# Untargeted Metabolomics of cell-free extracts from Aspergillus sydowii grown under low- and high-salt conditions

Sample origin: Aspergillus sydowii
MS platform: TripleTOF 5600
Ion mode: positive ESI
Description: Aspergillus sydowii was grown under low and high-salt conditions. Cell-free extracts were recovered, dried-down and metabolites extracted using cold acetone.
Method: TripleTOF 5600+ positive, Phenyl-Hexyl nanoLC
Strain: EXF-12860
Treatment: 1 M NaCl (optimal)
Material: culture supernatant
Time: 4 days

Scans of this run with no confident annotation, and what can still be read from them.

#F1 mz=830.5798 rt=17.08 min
(271.168,8) (C18H23O2+); (335.236,24) (C24H31O+)
(353.248,100) (C24H33O2+); (371.258,47) (C24H35O3+)
(389.270,79) (C24H37O4+); (407.280,17) (C24H39O5+)
(424.302,16)
ID: [2M+NH4]+ of C24H38O5; best candidate, uncertain: 3-alpha-7-beta-12-keto, CC(CCC(=O)O)C1CCC2C3C(O)CC4CC(O)CCC4(C)C3CC(=O)C12C. Likely class: Steroids and steroid derivatives. Another ion of the same compound would help confirm this.

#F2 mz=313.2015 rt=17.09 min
(109.103,11); (149.027,10)
(167.104,5); (193.123,7) (C12H17O2+)
(231.180,14); (235.170,9) (C15H23O2+ loss of C2H6O3)
(249.184,23) (C16H25O2+ loss of CH2O2 + H2O); (253.176,8)
(257.255,5); (259.173,37)
(277.182,100) (C17H25O3+ loss of 2 H2O); (277.220,14)
(295.189,17) (C17H27O4+ loss of H2O); (295.218,18)
(313.204,16) (C17H29O5+ precursor)
ID: Ion C17H29O5+, likely [M+H]+ of C17H28O5; structure open.

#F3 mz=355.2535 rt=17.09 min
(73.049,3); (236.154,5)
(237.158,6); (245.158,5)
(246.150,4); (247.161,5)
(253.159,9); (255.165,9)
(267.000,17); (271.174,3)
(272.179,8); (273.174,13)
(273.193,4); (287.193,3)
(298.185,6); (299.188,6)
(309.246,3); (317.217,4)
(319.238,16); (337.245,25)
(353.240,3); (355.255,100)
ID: Ion formula probably C24H33O2+. The selected precursor is its M+2 isotope peak.

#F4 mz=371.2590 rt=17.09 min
(266.998,16); (317.227,9) (C24H29+ loss of 3 H2O)
(335.237,43) (C24H31O+ loss of 2 H2O); (353.248,100) (C24H33O2+ loss of H2O)
(355.072,25); (371.260,82) (C24H35O3+ precursor)
ID: Ion formula probably C24H35O3+. Likely class: Steroids and steroid derivatives. Possibly formed in the source.

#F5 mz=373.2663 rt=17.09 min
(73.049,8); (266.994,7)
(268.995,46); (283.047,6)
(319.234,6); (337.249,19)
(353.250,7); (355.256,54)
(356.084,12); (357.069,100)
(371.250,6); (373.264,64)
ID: Ion formula probably C24H35O3+. The selected precursor is its M+2 isotope peak.

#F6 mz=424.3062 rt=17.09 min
(245.154,5); (253.158,5)
(271.169,12); (317.227,7)
(335.237,31) (C24H31O+ loss of H11NO4); (353.248,100) (C24H33O2+ loss of H9NO3)
(371.259,39) (C24H35O3+ loss of 2 H2O + NH3); (389.267,31) (C24H37O4+ loss of H2O + NH3)
ID: [M+NH4]+ of C24H38O5; best candidate, uncertain: 7-Ketodeoxycholic acid, CC(CCC(=O)O)C1CCC2C3C(=O)CC4CC(O)CCC4(C)C3CC(O)C12C. Likely class: Steroids and steroid derivatives.
Possible structures for C24H38O5 [M+NH4]+ (probability): 7-Ketodeoxycholic acid, CC(CCC(=O)O)C1CCC2C3C(=O)CC4CC(O)CCC4(C)C3CC(O)C12C 0.64 | not listed 0.36

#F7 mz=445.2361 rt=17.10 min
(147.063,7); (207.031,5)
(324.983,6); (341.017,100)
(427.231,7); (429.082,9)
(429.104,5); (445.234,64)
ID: The ion is C24H38KO5+. Another ion of the same compound would help confirm this.

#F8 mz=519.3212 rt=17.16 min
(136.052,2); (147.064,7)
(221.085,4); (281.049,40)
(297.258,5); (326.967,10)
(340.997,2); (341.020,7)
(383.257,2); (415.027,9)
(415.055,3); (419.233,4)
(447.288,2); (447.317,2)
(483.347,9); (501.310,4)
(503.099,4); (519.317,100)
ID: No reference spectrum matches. Formula candidates: C32H43N2O4+ (58% of fragment height); C25H48N2O7P+ (61% of fragment height). The first would be C32H42N2O4 as [M+H]+. If C32H43N2O4+: main product ions: 501.310 C32H41N2O3+, 447.288 C30H39O3+, 383.257 C25H35O3+, 297.258 C22H33+, 147.064 C6H11O4+. Precursor loses H2O to 501.310.

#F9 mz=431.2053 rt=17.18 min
(107.086,10) (C8H11+); (119.086,100) (C9H11+)
(133.065,7) (C9H9O+); (135.081,71) (C9H11O+)
(151.074,10); (251.139,6)
(279.119,10); (431.206,28) (C24H31O7+ precursor)
ID: Ion formula probably C24H31O7+.

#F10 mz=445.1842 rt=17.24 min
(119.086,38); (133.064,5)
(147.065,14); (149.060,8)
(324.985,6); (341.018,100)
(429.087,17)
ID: Reads as siloxane background ion.

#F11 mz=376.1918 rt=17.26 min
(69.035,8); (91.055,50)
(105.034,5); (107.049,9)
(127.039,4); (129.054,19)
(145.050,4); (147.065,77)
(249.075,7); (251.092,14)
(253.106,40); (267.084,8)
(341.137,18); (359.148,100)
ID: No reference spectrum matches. No confident formula. Low-mass fragments fit 91.055 C7H7+, 69.035 C4H5O+. Commonly read as 91.055 (benzyl or tropylium), though other structures fit.

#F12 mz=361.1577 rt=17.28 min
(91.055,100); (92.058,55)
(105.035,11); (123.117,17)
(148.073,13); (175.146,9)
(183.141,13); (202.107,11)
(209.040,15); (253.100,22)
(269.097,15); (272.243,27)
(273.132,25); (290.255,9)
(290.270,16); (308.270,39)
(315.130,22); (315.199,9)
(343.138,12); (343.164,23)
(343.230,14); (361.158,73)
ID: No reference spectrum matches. No confident formula. Low-mass fragments fit 91.055 C7H7+. Commonly read as 91.055 (benzyl or tropylium), though other structures fit.

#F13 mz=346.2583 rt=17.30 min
(133.098,4); (153.089,4)
(155.110,8); (157.122,15) (C9H17O2+)
(167.110,5); (171.101,5) (C9H15O3+)
(202.107,5) (C9H16NO4+); (211.132,55)
(218.199,4); (256.262,43) (C16H34NO+ loss of C2H2O4)
(275.205,9); (293.212,100) (C18H29O3+ loss of 2 H2O + NH3)
(305.057,6); (311.182,4)
(311.220,52) (C18H31O4+ loss of H2O + NH3); (328.196,7)
(328.230,10); (333.171,7)
ID: Ion formula probably C18H36NO5+.

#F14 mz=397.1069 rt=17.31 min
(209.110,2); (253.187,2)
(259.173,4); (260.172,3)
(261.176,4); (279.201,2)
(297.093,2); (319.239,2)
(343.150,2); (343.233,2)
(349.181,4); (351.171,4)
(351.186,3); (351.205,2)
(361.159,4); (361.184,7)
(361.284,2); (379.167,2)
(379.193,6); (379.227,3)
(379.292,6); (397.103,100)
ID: Ion formula probably C20H22KO6+. Another ion of the same compound would help confirm this.

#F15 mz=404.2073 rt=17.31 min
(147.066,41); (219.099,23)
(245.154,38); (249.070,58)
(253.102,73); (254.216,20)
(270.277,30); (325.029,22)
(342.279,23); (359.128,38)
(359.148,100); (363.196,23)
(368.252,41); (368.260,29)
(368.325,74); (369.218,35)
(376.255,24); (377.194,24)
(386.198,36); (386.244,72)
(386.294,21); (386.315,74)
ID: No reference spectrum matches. No confident formula. Precursor loses H2O to 386.198, HCN to 377.194, C2H7N to 359.148.

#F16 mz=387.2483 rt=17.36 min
(227.134,5); (281.198,6)
(283.051,5); (288.295,5)
(305.230,6) (C23H29+ loss of CH6O4); (318.304,5)
(333.219,15) (C24H29O+ loss of 3 H2O); (351.234,54) (C24H31O2+ loss of 2 H2O)
(369.244,100) (C24H33O3+ loss of H2O); (387.249,86) (C24H35O4+ precursor)
ID: [M+H]+ of C24H34O4; a weak lead is Bufalin, CC12CCC(O)CC1CCC1C2CCC2(C)C(c3ccc(=O)oc3)CCC12O or something close to it. Likely class: Steroids and steroid derivatives.
Possible structures (probability): Bufalin, CC12CCC(O)CC1CCC1C2CCC2(C)C(c3ccc(=O)oc3)CCC12O as [M+H]+ 0.36 | 12alpha-hydroxy-3-oxochola-4,6-dien-24-oate, CC(CCC(=O)O)C1CCC2C3C=CC4=CC(=O)CCC4(C)C3CC(O)C12C as [M+H]+ 0.14 | 3alpha,12alpha-Dihydroxy-6-oxo-5beta-chol-7-en-24-oic Acid, CC(CCC(=O)O)C1CCC2C3=CC(=O)C4CC(O)CCC4(C)C3CC(O)C21C as [M+H-H2O]+ 0.10 | not listed 0.40

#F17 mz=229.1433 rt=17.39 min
(175.112,6) (C12H15O+ loss of 3 H2O); (176.150,14)
(193.122,39) (C12H17O2+ loss of 2 H2O); (194.160,12)
(211.133,100) (C12H19O3+ loss of H2O); (212.172,8)
ID: Ion C12H21O4+, likely [M+H]+ of C12H20O4; structure open.

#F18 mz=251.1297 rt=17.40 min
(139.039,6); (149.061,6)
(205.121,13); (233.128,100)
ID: Ion C14H19O4+, likely [M+H]+ of C14H18O4; structure open. Some main peaks are unassigned, so the spectrum may be mixed.

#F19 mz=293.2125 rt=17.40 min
(95.049,1) (C6H7O+); (133.099,2)
(139.112,1) (C9H15O+); (149.097,1) (C10H13O+)
(149.130,1); (153.089,2)
(155.104,1); (163.112,6) (C11H15O+)
(165.090,2) (C10H13O2+); (171.103,2) (C9H15O3+)
(205.120,2); (205.132,1)
(219.141,1); (223.133,11) (C13H19O3+ loss of C5H10)
(229.201,1); (243.247,1)
(247.143,4); (275.155,2)
(275.203,13) (C18H27O2+ loss of H2O); (275.225,2)
(276.213,1); (293.210,100) (C18H29O3+ precursor)
ID: Ion formula probably C18H29O3+.
Possible structures for C18H28O3 [M+H]+ (probability): FA 18:4+1O, CCC=CCC1C(=O)C=CC1CCCCCCCC(=O)O 0.13 | not listed 0.87

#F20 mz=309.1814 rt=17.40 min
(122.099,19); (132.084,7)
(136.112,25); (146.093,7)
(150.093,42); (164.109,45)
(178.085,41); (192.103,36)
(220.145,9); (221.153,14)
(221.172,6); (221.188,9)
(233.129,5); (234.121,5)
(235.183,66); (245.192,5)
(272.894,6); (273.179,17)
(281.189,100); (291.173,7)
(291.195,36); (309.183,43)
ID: Ion formula probably C19H26NaO2+. Another ion of the same compound would help confirm this. Some main peaks are unassigned, so the spectrum may be mixed.

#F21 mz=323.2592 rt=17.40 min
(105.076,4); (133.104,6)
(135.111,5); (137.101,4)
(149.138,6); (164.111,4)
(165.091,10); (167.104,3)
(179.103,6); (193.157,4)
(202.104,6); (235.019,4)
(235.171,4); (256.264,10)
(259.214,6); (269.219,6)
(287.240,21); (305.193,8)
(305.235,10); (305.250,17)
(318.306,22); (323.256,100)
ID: Ion formula probably C20H35O3+.

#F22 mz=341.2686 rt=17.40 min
(95.086,5) (C7H11+); (116.071,11)
(137.092,6); (137.132,11) (C10H17+)
(161.090,7); (167.102,5)
(175.149,5) (C13H19+); (182.117,15)
(191.185,4); (196.135,8)
(198.149,6); (202.120,4)
(245.222,15); (249.181,6)
(269.231,11); (287.221,12) (C16H31O4+ loss of C4H6)
(287.240,10) (C20H31O+ loss of 3 H2O); (305.246,48) (C20H33O2+ loss of 2 H2O)
(323.005,27); (323.258,100) (C20H35O3+ loss of H2O)
ID: Ion C20H37O4+, likely [M+H]+ of C20H36O4; structure open.
